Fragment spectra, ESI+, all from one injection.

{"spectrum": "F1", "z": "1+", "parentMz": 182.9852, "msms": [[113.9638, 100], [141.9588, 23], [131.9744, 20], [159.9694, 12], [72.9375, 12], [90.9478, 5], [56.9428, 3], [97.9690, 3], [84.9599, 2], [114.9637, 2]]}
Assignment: Reads as inorganic or metal-containing ion. (p = 0.80). Retention time: 27 s.

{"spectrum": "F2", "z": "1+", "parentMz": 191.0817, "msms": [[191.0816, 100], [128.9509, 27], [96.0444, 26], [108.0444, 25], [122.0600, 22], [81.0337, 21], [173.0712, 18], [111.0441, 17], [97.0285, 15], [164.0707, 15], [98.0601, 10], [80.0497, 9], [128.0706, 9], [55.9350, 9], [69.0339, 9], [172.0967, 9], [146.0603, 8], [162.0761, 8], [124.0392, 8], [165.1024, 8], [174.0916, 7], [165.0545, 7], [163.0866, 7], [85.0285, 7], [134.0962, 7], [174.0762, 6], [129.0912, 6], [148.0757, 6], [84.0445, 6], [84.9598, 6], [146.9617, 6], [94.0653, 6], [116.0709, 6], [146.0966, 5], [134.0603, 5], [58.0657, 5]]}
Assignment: The ion is C10H11N2O2+. (p = 0.97). Retention time: 22 s.
Peak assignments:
- 69.0339 = C4H5O+ loss of C6H6N2O
- 80.0497 = C5H6N+ loss of C5H5NO2
- 81.0337 = C5H5O+ loss of C5H6N2O
- 84.0445 = C4H6NO+ loss of C6H5NO
- 85.0285 = C4H5O2+ loss of C6H6N2
- 94.0653 = C6H8N+ loss of C4H3NO2
- 96.0444 = C5H6NO+ loss of C5H5NO
- 97.0285 = C5H5O2+ loss of C5H6N2
- 98.0601 = C5H8NO+ loss of C5H3NO
- 108.0444 = C6H6NO+ loss of C4H5NO
- 111.0441 = C6H7O2+ loss of C4H4N2
- 122.0600 = C7H8NO+ loss of C3H3NO
- 124.0392 = C6H6NO2+ loss of C4H5N
- 134.0603 = C8H8NO+ loss of C2H3NO
- 146.0603 = C9H8NO+ loss of CH3NO
- 148.0757 = C9H10NO+ loss of HNCO
- 163.0866 = C9H11N2O+ loss of CO
- 164.0707 = C9H10NO2+ loss of HCN
- 173.0712 = C10H9N2O+ loss of H2O
- 191.0816 = C10H11N2O2+ precursor

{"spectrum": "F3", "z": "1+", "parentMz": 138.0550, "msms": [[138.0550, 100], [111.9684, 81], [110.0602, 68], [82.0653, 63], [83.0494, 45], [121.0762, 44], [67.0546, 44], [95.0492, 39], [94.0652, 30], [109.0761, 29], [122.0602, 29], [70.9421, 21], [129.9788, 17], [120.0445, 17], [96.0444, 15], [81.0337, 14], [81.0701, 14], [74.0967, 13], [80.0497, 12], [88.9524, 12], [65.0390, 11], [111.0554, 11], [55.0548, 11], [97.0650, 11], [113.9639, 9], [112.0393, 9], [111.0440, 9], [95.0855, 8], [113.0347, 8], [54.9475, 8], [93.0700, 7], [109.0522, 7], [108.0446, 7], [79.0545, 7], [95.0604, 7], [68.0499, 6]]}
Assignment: The ion is C7H8NO2+. (p = 0.99). Retention time: 29 s.
Peak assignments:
- 55.0548 = C4H7+ loss of C3HNO2
- 65.0390 = C5H5+ loss of C2H3NO2
- 67.0546 = C5H7+ loss of C2HNO2
- 68.0499 = C4H6N+ loss of C3H2O2
- 79.0545 = C6H7+ loss of CHNO2
- 80.0497 = C5H6N+ loss of C2H2O2
- 81.0337 = C5H5O+ loss of C2H3NO
- 82.0653 = C5H8N+ loss of C2O2
- 83.0494 = C5H7O+ loss of C2HNO
- 94.0652 = C6H8N+ loss of CO2
- 95.0492 = C6H7O+ loss of HNCO
- 96.0444 = C5H6NO+ loss of C2H2O
- 108.0446 = C6H6NO+ loss of CH2O
- 110.0602 = C6H8NO+ loss of CO
- 111.0440 = C6H7O2+ loss of HCN
- 112.0393 = C5H6NO2+ loss of C2H2
- 120.0445 = C7H6NO+ loss of H2O
- 138.0550 = C7H8NO2+ precursor

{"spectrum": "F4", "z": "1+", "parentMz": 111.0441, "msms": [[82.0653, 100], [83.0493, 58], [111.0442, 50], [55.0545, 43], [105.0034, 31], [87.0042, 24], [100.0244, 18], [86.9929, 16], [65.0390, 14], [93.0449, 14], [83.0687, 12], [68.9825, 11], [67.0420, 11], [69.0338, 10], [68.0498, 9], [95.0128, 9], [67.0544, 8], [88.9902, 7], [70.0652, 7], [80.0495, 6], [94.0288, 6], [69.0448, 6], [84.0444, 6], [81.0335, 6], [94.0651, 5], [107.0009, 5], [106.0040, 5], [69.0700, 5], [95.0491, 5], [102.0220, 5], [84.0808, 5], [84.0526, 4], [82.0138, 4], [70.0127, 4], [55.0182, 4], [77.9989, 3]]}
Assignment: C6H7O2+; most likely C6H6O2 as [M+H]+. No structure assigned. Retention time: 8 s.

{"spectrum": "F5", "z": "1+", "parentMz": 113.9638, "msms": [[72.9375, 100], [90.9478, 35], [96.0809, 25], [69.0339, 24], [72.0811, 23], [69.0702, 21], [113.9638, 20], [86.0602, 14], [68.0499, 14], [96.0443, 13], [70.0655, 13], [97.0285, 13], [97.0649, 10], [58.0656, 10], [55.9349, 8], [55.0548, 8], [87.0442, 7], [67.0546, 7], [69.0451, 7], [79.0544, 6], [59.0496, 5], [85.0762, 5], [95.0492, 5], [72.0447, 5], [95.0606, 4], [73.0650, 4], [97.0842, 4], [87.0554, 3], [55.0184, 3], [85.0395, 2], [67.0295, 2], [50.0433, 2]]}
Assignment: Reads as iron adduct ion (FeC2H4NO+). (p = 0.97). Retention time: 17 s.

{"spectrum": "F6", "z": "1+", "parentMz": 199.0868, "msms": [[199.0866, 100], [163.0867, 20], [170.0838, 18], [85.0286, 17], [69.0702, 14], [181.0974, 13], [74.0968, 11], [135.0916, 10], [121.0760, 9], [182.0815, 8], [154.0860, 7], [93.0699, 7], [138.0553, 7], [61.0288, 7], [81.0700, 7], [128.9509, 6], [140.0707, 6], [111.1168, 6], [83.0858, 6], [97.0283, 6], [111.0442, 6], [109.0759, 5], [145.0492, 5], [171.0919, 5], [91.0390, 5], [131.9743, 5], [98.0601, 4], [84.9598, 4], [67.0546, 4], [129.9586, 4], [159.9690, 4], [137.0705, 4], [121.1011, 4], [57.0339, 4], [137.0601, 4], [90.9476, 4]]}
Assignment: Precursor loses CO to 171.0919. By mass alone: 171.0919 C11H11N2+, 135.0916 C8H11N2+, 121.1011 C9H13+, 121.0760 C7H9N2+, 111.1168 C8H15+, 93.0699 C7H9+, 83.0858 C6H11+, 81.0700 C6H9+, 69.0702 C5H9+, 67.0546 C5H7+. Retention time: 22 s.

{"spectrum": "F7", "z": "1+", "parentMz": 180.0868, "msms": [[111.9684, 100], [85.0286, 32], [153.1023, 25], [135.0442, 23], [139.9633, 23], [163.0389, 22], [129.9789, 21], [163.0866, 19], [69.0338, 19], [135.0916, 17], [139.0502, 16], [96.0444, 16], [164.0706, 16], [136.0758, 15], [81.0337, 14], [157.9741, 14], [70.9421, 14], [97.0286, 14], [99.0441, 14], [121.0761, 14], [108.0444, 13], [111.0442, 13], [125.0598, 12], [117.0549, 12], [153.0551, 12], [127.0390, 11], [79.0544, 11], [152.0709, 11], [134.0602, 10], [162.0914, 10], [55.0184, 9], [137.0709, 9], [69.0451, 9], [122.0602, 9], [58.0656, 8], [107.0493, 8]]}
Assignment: Tentative composition C6H14NO5+. Some main peaks are unassigned, so the spectrum may be mixed. Retention time: 29 s.

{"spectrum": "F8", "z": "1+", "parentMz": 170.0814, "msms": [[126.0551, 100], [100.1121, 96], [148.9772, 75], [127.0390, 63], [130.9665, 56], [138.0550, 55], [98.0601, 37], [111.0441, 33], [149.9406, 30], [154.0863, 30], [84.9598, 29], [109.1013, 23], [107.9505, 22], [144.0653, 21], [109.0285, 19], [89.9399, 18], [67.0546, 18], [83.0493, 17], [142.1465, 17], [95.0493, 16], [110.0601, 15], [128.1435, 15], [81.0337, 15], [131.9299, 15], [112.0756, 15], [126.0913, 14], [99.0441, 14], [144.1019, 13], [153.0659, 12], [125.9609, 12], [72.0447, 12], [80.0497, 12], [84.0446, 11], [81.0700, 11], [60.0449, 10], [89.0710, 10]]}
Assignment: Tentative composition C8H12NO3+. This scan alone may not settle the call. (p = 0.80). Retention time: 6 s.
Peak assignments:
- 60.0449 = C2H6NO+ loss of C6H6O2
- 67.0546 = C5H7+ loss of C3H5NO3
- 72.0447 = C3H6NO+ loss of C5H6O2
- 80.0497 = C5H6N+ loss of C3H6O3
- 81.0337 = C5H5O+ loss of C3H7NO2
- 81.0700 = C6H9+ loss of C2H3NO3
- 83.0493 = C5H7O+ loss of C3H5NO2
- 84.0446 = C4H6NO+ loss of C4H6O2
- 95.0493 = C6H7O+ loss of C2H5NO2
- 98.0601 = C5H8NO+ loss of C3H4O2
- 99.0441 = C5H7O2+ loss of C3H5NO
- 109.0285 = C6H5O2+ loss of C2H7NO
- 110.0601 = C6H8NO+ loss of C2H4O2
- 111.0441 = C6H7O2+ loss of C2H5NO
- 112.0756 = C6H10NO+ loss of C2H2O2
- 126.0551 = C6H8NO2+ loss of C2H4O
- 126.0913 = C7H12NO+ loss of CO2
- 127.0390 = C6H7O3+ loss of C2H5N
- 138.0550 = C7H8NO2+ loss of CH4O
- 144.0653 = C6H10NO3+ loss of C2H2

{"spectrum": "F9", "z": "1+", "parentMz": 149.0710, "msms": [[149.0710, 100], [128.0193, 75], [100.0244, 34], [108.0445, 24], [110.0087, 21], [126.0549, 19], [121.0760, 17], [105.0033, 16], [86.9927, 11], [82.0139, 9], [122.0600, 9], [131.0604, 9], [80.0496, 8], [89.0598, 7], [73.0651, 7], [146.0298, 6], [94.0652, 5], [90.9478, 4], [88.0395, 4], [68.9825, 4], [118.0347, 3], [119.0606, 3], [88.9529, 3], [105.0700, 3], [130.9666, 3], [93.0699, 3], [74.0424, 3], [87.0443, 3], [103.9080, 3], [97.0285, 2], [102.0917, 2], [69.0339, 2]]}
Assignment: The ion is C8H9N2O+. This scan alone may not settle the call. Retention time: 23 s.

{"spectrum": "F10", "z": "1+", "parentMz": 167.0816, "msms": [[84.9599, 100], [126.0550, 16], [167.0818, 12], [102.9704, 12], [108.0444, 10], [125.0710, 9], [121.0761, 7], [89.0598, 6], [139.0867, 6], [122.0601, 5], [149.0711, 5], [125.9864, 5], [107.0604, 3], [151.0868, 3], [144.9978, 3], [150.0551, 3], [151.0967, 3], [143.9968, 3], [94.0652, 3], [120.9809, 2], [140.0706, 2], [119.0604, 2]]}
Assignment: C8H11N2O2+; most likely C8H10N2O2 as [M+H]+. No structure assigned. Some main peaks are unassigned, so the spectrum may be mixed. Retention time: 21 s.

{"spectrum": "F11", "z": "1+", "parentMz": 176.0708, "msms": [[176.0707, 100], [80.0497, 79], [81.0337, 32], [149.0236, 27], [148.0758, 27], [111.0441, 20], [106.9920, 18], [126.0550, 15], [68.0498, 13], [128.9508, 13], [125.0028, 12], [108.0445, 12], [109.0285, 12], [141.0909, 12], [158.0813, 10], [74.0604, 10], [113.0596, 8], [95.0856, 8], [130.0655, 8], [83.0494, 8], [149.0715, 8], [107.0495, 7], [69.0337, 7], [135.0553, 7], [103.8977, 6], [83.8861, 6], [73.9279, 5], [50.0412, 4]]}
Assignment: Tentative composition C10H10NO2+. (p = 0.64). Retention time: 20 s.
Peak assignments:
- 68.0498 = C4H6N+ loss of C6H4O2
- 69.0337 = C4H5O+ loss of C6H5NO
- 80.0497 = C5H6N+ loss of C5H4O2
- 81.0337 = C5H5O+ loss of C5H5NO
- 83.0494 = C5H7O+ loss of C5H3NO
- 107.0495 = C7H7O+ loss of C3H3NO
- 108.0445 = C6H6NO+ loss of C4H4O
- 109.0285 = C6H5O2+ loss of C4H5N
- 111.0441 = C6H7O2+ loss of C4H3N
- 126.0550 = C6H8NO2+ loss of C4H2
- 130.0655 = C9H8N+ loss of CH2O2
- 148.0758 = C9H10NO+ loss of CO
- 176.0707 = C10H10NO2+ precursor

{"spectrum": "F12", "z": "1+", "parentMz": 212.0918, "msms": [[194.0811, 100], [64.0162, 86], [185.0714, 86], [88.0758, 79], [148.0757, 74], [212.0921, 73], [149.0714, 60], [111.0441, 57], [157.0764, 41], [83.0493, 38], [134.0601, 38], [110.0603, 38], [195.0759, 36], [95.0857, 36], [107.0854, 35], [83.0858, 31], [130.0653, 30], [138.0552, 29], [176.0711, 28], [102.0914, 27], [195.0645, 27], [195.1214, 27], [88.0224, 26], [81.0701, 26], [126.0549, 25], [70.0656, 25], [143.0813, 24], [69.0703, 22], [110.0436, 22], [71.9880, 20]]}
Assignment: Precursor loses H2O to 194.0811, 2 H2O to 176.0711, CH2O2 + H2O to 148.0757, C5H7NO3 to 83.0493. By mass alone: 157.0764 C10H9N2+, 143.0813 C6H11N2O2+, 138.0552 C7H8NO2+, 126.0549 C6H8NO2+, 111.0441 C6H7O2+, 110.0603 C6H8NO+, 107.0854 C8H11+, 102.0914 C5H12NO+, 95.0857 C7H11+, 88.0758 C4H10NO+, 83.0858 C6H11+, 83.0493 C5H7O+, 81.0701 C6H9+, 70.0656 C4H8N+, 69.0703 C5H9+. Commonly read as 70.0656 (proline immonium), though other structures fit. Retention time: 13 s.

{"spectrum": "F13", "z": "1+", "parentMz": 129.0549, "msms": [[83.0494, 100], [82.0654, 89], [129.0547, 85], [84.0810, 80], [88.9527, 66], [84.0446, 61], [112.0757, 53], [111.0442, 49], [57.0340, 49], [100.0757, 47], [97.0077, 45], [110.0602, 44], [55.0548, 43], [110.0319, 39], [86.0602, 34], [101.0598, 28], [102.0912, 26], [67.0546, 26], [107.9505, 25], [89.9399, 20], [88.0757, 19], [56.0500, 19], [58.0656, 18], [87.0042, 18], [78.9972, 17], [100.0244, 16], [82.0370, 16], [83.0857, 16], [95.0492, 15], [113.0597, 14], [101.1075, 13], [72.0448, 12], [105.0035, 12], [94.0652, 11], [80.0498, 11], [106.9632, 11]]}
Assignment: Precursor loses H2O to 111.0442, CO to 101.0598, CH2O2 to 83.0494, C2H2O3 to 55.0548. By mass alone: 113.0597 C6H9O2+, 111.0442 C6H7O2+, 101.0598 C5H9O2+, 95.0492 C6H7O+, 94.0652 C6H8N+, 84.0446 C4H6NO+, 83.0494 C5H7O+, 80.0498 C5H6N+, 72.0448 C3H6NO+, 67.0546 C5H7+, 57.0340 C3H5O+, 56.0500 C3H6N+, 55.0548 C4H7+. Commonly read as 84.0446 (glutamate or glutamine fragment), though other structures fit. Retention time: 29 s.

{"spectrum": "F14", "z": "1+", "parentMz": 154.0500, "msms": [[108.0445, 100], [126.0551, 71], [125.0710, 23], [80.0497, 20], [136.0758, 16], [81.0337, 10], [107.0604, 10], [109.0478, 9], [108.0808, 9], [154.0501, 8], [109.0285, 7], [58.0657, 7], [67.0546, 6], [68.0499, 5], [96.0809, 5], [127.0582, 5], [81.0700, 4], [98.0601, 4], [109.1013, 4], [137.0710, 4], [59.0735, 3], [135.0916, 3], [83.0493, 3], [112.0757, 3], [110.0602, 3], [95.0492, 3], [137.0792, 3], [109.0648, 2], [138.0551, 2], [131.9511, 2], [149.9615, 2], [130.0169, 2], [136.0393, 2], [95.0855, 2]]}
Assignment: C7H8NO3+; most likely C7H7NO3 as [M+H]+. No structure assigned. (p = 0.81). Retention time: 28 s.
Peak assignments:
- 67.0546 = C5H7+ loss of C2HNO3
- 68.0499 = C4H6N+ loss of C3H2O3
- 80.0497 = C5H6N+ loss of C2H2O3
- 81.0337 = C5H5O+ loss of C2H3NO2
- 98.0601 = C5H8NO+ loss of C2O2
- 108.0445 = C6H6NO+ loss of CH2O2
- 109.0285 = C6H5O2+ loss of CH3NO
- 126.0551 = C6H8NO2+ loss of CO
- 154.0501 = C7H8NO3+ precursor

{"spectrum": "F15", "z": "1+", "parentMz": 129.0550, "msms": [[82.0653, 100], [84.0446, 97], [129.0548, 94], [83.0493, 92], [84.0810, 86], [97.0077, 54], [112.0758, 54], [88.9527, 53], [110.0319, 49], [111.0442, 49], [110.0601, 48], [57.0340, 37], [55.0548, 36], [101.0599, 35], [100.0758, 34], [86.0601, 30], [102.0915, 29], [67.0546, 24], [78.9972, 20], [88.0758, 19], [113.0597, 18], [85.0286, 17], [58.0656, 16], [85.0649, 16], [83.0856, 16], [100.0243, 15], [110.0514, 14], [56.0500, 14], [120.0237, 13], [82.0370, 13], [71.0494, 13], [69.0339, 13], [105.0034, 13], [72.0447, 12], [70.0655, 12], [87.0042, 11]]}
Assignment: Precursor loses H2O to 111.0442, CO to 101.0599, CH2O2 to 83.0493, C2H2O3 to 55.0548. By mass alone: 113.0597 C6H9O2+, 111.0442 C6H7O2+, 101.0599 C5H9O2+, 85.0649 C5H9O+, 85.0286 C4H5O2+, 84.0446 C4H6NO+, 83.0493 C5H7O+, 72.0447 C3H6NO+, 71.0494 C4H7O+, 69.0339 C4H5O+, 67.0546 C5H7+, 57.0340 C3H5O+, 56.0500 C3H6N+, 55.0548 C4H7+. Commonly read as 84.0446 (glutamate or glutamine fragment), though other structures fit. Retention time: 19 s.

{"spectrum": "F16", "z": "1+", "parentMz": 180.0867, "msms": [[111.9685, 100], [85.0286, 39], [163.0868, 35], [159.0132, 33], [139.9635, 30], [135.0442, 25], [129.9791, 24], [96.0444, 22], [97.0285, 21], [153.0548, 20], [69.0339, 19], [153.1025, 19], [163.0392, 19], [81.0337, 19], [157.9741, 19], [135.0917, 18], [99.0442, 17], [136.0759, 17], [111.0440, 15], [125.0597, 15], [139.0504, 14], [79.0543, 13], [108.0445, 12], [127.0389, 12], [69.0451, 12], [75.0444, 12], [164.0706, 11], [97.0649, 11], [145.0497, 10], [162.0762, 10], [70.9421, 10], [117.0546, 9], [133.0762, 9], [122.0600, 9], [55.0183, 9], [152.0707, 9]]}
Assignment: Tentative composition C6H14NO5+. Some main peaks are unassigned, so the spectrum may be mixed. Retention time: 19 s.

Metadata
MS platform: Q Exactive
Run type: blank
Method: solvent blank
Tags: Human milk, Breastmilk
Accession: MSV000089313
